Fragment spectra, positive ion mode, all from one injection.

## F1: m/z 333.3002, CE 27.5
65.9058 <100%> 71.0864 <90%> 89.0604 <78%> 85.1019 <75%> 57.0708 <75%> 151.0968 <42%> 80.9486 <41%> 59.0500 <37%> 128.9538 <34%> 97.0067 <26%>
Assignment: Ion formula probably C19H41O4+. (p = 0.59). Retention 3.7 min.

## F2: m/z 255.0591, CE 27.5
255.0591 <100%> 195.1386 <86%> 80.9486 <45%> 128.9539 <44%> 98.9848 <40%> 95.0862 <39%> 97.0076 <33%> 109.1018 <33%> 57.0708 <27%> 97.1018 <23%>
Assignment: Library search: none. No formula scored well. Retention 3.7 min.

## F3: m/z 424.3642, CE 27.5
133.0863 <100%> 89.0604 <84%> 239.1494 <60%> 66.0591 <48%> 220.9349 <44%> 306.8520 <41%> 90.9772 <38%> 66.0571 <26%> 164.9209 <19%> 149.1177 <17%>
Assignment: [M+NH4]+ of C22H46O6; probably Laureth-5, CCCCCCCCCCCCOCCOCCOCCOCCOCCO or a near isomer. (p = 0.82). Retention 3.7 min.
Ranked candidates for C22H46O6 [M+NH4]+: Laureth-5, CCCCCCCCCCCCOCCOCCOCCOCCOCCO: 0.82 | not listed: 0.18

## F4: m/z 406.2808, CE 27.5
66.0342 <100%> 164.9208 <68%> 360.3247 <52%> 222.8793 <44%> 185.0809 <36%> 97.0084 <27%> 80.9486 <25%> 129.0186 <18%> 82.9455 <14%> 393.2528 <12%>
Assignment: Ion formula probably C20H40NO7+. This spectrum alone may not be enough to confirm it. Some main peaks are unassigned, so the spectrum may be mixed. Retention 3.7 min.

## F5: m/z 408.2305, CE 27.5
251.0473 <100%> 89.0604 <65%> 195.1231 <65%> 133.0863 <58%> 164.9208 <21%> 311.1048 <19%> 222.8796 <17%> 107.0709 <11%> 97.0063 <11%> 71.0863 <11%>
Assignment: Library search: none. No formula scored well. By mass alone: 133.0863 C6H13O3+, 107.0709 C4H11O3+, 89.0604 C4H9O2+. The spectrum may be mixed. Retention 3.7 min.

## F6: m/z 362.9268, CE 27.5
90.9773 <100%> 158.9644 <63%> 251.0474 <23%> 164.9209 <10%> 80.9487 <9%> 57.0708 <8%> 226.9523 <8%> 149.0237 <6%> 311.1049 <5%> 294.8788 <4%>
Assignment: Likely salt cluster ion: C5H5O10Na6+. (p = 0.94). Retention 3.7 min.

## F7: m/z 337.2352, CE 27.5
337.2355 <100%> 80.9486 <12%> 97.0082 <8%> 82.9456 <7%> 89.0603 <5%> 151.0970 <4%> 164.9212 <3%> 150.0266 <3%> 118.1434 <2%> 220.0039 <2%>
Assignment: The ion is C18H34NaO4+. Another ion of the same compound would help confirm this. Retention 3.7 min.

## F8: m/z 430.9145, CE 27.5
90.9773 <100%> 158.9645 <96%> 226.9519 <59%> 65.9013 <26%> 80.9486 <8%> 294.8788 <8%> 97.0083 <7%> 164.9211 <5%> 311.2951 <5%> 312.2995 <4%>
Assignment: Likely salt cluster ion: C6H6O12Na7+. (p = 0.84). Retention 3.7 min.

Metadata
Species: Homo sapiens
MS platform: Thermo Q Exactive Orbitrap
Study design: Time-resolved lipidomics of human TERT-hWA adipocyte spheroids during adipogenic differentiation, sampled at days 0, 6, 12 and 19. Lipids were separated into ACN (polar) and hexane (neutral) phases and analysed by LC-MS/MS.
Extract: hexane phase
Material: Adipocyte spheroids
Method: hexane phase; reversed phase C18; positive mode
Strain: TERT-hWA
Time: day 0
Treatment: adipogenic differentiation cocktail
Dataset: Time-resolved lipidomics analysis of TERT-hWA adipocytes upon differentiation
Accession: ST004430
